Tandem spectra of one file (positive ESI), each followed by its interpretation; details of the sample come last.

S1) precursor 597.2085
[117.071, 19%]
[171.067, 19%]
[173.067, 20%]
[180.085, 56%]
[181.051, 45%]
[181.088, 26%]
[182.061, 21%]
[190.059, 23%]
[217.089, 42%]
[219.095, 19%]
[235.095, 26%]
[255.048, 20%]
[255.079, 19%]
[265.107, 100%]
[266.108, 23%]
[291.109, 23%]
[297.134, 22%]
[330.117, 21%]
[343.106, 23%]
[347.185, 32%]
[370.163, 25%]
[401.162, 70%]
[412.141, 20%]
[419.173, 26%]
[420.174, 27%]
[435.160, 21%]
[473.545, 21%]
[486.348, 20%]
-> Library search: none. No formula scored well. Precursor loses C6H10O5 to 435.160. Eluted at 185 s.

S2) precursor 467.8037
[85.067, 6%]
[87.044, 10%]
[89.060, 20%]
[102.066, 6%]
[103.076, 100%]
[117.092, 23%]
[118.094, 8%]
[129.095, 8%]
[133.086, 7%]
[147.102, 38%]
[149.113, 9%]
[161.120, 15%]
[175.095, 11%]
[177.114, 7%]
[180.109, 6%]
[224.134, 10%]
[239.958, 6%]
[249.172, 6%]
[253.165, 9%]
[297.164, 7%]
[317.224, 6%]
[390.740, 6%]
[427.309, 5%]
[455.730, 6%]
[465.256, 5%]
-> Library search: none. No formula scored well. Small ions: 89.060 C4H9O2+, 87.044 C4H7O2+. Eluted at 267 s.

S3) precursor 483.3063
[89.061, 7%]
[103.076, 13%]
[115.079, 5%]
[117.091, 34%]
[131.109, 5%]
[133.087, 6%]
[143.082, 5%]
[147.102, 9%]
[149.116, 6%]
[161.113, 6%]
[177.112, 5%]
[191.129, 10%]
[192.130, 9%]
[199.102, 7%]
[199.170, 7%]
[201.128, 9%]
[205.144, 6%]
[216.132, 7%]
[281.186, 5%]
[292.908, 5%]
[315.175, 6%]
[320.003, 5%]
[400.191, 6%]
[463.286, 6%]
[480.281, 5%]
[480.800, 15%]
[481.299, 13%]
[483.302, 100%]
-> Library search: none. No formula scored well. Small ions: 149.116 C7H17O3+, 89.061 C4H9O2+. Eluted at 337 s.

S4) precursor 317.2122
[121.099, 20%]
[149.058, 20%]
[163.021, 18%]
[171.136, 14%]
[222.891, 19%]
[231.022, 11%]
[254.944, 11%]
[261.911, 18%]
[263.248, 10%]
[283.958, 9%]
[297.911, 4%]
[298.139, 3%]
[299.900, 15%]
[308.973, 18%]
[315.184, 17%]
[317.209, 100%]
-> The ion is C18H30NaO3+. Another ion of the same compound would help confirm this. Eluted at 369 s.

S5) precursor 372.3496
[88.079, 6%]
[106.085, 50%] C4H12NO2+
[107.090, 5%]
[151.150, 3%]
[189.013, 2%]
[239.153, 2%]
[247.229, 2%]
[248.247, 2%]
[287.197, 2%]
[293.275, 2%]
[311.292, 12%] C20H39O2+
[312.297, 5%]
[335.183, 3%]
[337.198, 7%]
[354.341, 2%]
[372.347, 100%] precursor
-> Ion formula probably C22H46NO3+. This scan alone may not settle the call. Eluted at 439 s.

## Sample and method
Source: Homo sapiens
Acquired on: maXis
Run details: material: facial skin swab; clinical group: healthy; extract: ethanol-water 1:1; method: C18 reverse phase, ESI positive, maXis
Title: Shiseido skin samples
Accession: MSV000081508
